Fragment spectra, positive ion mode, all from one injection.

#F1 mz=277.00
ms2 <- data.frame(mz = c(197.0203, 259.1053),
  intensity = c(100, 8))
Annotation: Reads as inorganic or metal-containing ion. This scan alone may not settle the call. Elutes at 3.9 min.

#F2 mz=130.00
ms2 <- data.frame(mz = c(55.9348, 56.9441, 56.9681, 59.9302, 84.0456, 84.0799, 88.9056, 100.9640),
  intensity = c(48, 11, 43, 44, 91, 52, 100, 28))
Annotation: Reads as inorganic or metal-containing ion. This scan alone may not settle the call. Elutes at 3.9 min.

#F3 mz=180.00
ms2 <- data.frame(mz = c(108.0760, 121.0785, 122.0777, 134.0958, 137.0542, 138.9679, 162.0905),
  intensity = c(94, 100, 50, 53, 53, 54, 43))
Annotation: Reads as inorganic or metal-containing ion. This scan alone may not settle the call. Elutes at 3.9 min.

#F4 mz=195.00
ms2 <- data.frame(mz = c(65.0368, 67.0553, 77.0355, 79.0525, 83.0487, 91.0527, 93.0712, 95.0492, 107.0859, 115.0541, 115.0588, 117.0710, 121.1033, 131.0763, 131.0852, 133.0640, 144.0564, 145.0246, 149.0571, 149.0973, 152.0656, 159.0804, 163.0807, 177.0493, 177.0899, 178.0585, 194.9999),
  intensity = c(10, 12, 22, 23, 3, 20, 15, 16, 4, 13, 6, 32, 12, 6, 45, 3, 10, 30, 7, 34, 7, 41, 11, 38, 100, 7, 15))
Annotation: No annotation. Elutes at 3.9 min.

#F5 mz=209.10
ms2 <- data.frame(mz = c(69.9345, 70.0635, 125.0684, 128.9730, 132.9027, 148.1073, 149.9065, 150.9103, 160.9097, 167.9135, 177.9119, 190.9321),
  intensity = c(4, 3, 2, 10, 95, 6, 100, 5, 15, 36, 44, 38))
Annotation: Reads as inorganic or metal-containing ion. The spectrum may be mixed. Elutes at 3.9 min.

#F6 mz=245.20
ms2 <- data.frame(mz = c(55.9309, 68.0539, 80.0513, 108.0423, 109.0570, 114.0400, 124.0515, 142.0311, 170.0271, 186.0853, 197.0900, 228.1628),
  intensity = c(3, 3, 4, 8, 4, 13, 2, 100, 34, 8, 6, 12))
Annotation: Reads as inorganic or metal-containing ion. This scan alone may not settle the call. Elutes at 3.9 min.

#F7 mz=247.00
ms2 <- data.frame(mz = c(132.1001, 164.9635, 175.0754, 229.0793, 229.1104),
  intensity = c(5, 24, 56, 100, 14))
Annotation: Reads as inorganic or metal-containing ion. This scan alone may not settle the call. Elutes at 3.9 min.

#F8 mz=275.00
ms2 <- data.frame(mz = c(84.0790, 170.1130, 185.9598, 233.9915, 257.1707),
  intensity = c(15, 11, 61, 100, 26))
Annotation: Reads as inorganic or metal-containing ion. This scan alone may not settle the call. Elutes at 3.9 min.

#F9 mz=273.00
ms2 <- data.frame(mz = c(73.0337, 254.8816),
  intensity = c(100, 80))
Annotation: Reads as inorganic or metal-containing ion. This scan alone may not settle the call. Elutes at 3.9 min.

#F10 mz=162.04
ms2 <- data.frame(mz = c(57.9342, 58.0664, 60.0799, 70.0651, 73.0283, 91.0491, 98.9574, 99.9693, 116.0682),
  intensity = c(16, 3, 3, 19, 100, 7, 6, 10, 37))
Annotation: Low-mass fragments fit 73.0283 C3H5O2+. Elutes at 3.9 min.

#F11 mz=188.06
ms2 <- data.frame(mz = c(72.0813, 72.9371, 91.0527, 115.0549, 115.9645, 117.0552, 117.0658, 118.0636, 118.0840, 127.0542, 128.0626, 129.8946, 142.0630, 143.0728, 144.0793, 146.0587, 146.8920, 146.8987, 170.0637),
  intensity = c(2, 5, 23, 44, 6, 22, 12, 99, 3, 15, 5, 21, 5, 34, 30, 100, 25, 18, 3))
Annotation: Reads as inorganic or metal-containing ion. This scan alone may not settle the call. Elutes at 3.9 min.

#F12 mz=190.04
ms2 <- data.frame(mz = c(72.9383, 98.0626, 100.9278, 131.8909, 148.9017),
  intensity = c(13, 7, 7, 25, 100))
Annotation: Reads as inorganic or metal-containing ion. This scan alone may not settle the call. Elutes at 3.9 min.

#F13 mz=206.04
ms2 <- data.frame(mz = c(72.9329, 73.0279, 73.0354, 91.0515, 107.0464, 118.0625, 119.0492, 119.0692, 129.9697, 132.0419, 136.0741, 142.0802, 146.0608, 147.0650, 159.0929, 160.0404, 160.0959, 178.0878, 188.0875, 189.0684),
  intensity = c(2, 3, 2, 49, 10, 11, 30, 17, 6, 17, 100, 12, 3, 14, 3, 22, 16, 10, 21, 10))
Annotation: Reads as siloxane background ion. This scan alone may not settle the call. Elutes at 3.9 min.

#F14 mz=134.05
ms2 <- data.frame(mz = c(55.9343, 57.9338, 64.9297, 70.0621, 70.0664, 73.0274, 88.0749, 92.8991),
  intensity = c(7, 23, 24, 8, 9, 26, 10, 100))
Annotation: Reads as inorganic or metal-containing ion. This scan alone may not settle the call. Elutes at 3.9 min.

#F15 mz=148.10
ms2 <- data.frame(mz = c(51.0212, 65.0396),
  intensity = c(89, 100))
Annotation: Reads as inorganic or metal-containing ion. This scan alone may not settle the call. Elutes at 3.9 min.

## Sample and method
Species: Mus musculus
Acquired on: ABI Sciex 5600 TripleTOF
Preparation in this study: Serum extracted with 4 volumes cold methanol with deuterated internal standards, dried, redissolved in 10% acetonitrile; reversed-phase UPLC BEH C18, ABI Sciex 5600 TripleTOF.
Material: serum
Treatment: none (chow diet)
Genotype: Ahr heterozygous (Ahr+/-)
Data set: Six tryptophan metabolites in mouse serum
